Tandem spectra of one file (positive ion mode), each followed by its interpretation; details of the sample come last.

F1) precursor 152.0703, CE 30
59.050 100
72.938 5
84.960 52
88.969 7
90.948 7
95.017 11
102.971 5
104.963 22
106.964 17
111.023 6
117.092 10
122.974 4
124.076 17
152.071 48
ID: Likely formula C8H9NO2 ([M+H]+, ion C8H10NO2+). Eluted at 278 s.
Peak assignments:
- 59.050 C3H7O+ (C5H3NO lost)
- 124.076 C7H10NO+ (CO lost)
- 152.071 precursor

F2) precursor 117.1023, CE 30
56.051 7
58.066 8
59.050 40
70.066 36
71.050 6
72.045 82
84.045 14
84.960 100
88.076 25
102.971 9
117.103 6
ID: Likely formula C5H12N2O ([M+H]+, ion C5H13N2O+). A better scan would help confirm this. The spectrum may be mixed. Eluted at 299 s.
Structure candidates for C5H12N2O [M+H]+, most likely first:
- 0.48 Tetramethylurea, CN(C)C(=O)N(C)C
- 0.03 3-amino-N,N-dimethylpropanamide, CN(C)C(=O)CCN
- 0.49 other
Peak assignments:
- 56.051 C3H6N+ (C2H7NO lost)
- 59.050 C3H7O+ (C2H6N2 lost)
- 70.066 C4H8N+ (CH5NO lost)
- 71.050 C4H7O+ (CH6N2 lost)
- 72.045 C3H6NO+ (C2H7N lost)
- 88.076 C4H10NO+ (CH3N lost)
- 117.103 precursor

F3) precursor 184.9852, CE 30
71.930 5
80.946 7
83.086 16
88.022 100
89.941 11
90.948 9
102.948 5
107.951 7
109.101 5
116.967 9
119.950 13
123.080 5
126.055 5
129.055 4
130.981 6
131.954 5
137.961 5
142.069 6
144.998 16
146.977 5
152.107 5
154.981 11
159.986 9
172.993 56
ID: Not annotated. Eluted at 268 s.

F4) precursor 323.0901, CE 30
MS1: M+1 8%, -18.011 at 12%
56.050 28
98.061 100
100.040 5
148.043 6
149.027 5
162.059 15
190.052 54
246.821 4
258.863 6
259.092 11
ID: Likely formula C11H18N2O7S ([M+H]+, ion C11H19N2O7S+). Class: Carboxylic acids and derivatives. A better scan would help confirm this. Eluted at 294 s.
Structure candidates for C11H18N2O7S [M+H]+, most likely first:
- 0.13 CC(=O)NC(CCS(C)=O)C(=O)NC(CC(=O)O)C(=O)O (in silico)
- 0.87 other
Peak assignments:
- 56.050 C3H6N+
- 98.061 C5H8NO+
- 100.040 C4H6NO2+
- 148.043 C5H10NO2S+
- 149.027 C5H9O3S+
- 162.059 C6H12NO2S+
- 259.092 C10H15N2O6+ (CH4OS lost)

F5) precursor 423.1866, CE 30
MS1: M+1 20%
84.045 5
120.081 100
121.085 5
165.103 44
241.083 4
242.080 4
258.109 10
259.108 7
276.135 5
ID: [M+H]+ of C19H26N4O7; a weak lead is Phe-Gln-Glu, NC(=O)CCC(NC(=O)C(N)Cc1ccccc1)C(=O)NC(CCC(=O)O)C(=O)O or something close to it. Class: Polypeptides. Eluted at 305 s.
Structure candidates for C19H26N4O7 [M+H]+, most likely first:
- 0.70 Phe-Gln-Glu, NC(=O)CCC(NC(=O)C(N)Cc1ccccc1)C(=O)NC(CCC(=O)O)C(=O)O
- 0.30 other
Peak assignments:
- 84.045 C4H6NO+
- 120.081 C8H10N+
- 165.103 C9H13N2O+
- 241.083 C10H13N2O5+
- 258.109 C10H16N3O5+
- 259.108 C14H15N2O3+
- 276.135 C14H18N3O3+

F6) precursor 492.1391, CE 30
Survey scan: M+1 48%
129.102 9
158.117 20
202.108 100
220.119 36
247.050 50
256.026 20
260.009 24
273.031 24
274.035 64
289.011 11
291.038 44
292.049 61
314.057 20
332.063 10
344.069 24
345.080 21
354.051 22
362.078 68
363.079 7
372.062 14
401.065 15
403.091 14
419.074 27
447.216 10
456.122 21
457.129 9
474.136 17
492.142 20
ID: Precursor loses 2 H2O to 456.122. Low-mass fragments fit 129.102 C6H13N2O+. Eluted at 271 s.

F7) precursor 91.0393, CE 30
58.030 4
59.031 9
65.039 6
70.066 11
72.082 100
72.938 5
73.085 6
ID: No annotation. Eluted at 249 s.

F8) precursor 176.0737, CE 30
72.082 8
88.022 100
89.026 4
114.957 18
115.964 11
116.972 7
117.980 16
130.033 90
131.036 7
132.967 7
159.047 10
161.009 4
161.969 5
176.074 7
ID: Likely formula C7H13NO2S ([M+H]+, ion C7H14NO2S+). Eluted at 312 s.
Peak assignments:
- 72.082 C4H10N+
- 88.022 C3H6NS+ (C4H8O2 lost)
- 130.033 C5H8NOS+ (C2H6O lost)
- 159.047 C7H11O2S+ (NH3 lost)
- 176.074 precursor

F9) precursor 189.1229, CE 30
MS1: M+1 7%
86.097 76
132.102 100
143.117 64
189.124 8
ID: Tentative composition C9H19N2S+. The selected precursor is its M+2 isotope peak. Eluted at 273 s.

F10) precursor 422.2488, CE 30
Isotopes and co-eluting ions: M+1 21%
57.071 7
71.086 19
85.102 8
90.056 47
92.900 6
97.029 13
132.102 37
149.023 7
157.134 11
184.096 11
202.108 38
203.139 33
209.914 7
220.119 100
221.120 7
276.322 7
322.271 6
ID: Tentative formulas, best first: C18H36N3O8+ (81% of fragment height). Top candidate: [M+H]+ of C18H35N3O8. If C18H36N3O8+: main product ions: 322.271 C15H36N3O4+, 220.119 C9H18NO5+, 203.139 C9H19N2O3+, 202.108 C9H16NO4+, 157.134 C8H17N2O+, 149.023 C8H5O3+, 132.102 C6H14NO2+, 97.029 C5H5O2+, 90.056 C3H8NO2+, 85.102 C6H13+, 71.086 C5H11+, 57.071 C4H9+. Eluted at 271 s.

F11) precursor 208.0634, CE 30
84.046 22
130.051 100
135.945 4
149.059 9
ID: Tentative composition C7H14NO4S+. The call may need more than this one scan. Eluted at 289 s.
Peak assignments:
- 84.046 C4H6NO+
- 130.051 C5H8NO3+ (C2H6OS lost)

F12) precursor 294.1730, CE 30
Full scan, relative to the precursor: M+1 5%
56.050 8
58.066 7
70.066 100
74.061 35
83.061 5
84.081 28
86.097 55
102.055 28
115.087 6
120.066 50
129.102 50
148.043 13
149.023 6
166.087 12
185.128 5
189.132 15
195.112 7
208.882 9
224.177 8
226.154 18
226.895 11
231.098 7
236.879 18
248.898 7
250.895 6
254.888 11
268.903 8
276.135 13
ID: Low-mass fragments fit 166.087 C9H12NO2+, 120.066 C4H10NO3+, 102.055 C4H8NO2+, 86.097 C5H12N+, 84.081 C5H10N+, 83.061 C4H7N2+, 74.061 C3H8NO+, 70.066 C4H8N+, 58.066 C3H8N+, 56.050 C3H6N+. Eluted at 308 s.

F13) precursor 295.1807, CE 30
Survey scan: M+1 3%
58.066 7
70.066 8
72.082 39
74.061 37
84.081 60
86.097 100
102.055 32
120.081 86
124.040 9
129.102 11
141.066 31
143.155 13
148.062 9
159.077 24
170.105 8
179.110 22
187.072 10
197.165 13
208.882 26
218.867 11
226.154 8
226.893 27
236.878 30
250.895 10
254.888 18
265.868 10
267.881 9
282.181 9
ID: Tentative formulas, best first: C19H23N2O+ (48% of fragment height). Low-mass fragments fit 143.155 C8H19N2+, 129.102 C6H13N2O+, 120.081 C8H10N+, 102.055 C4H8NO2+, 86.097 C5H12N+, 84.081 C5H10N+, 74.061 C3H8NO+, 72.082 C4H10N+, 58.066 C3H8N+. Eluted at 251 s.

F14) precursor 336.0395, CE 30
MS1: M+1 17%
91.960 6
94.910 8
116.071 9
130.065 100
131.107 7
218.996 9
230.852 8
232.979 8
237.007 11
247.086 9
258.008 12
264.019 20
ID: Low-mass fragments fit 130.065 C9H8N+, 116.071 C5H10NO2+. Eluted at 311 s.

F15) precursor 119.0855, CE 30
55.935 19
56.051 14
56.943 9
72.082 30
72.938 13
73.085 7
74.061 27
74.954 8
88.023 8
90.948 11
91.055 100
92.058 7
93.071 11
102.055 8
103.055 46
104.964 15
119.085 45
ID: Tentative composition C9H11+. A better scan would help confirm this. The spectrum may be mixed. Eluted at 253 s.
Peak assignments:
- 91.055 C7H7+ (C2H4 lost)
- 93.071 C7H9+ (C2H2 lost)
- 103.055 C8H7+ (CH4 lost)
- 119.085 precursor

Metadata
Organism or sample type: Homo sapiens
MS platform: Agilent 6545 QTOF
Preparation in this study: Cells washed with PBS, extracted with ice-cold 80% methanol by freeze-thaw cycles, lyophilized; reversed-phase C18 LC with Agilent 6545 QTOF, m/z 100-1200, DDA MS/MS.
Extract: 80% methanol
Material: breast cancer cells
Strain: MDA-MB-231
Genotype: KDM2B knockdown (shKDM2B)
This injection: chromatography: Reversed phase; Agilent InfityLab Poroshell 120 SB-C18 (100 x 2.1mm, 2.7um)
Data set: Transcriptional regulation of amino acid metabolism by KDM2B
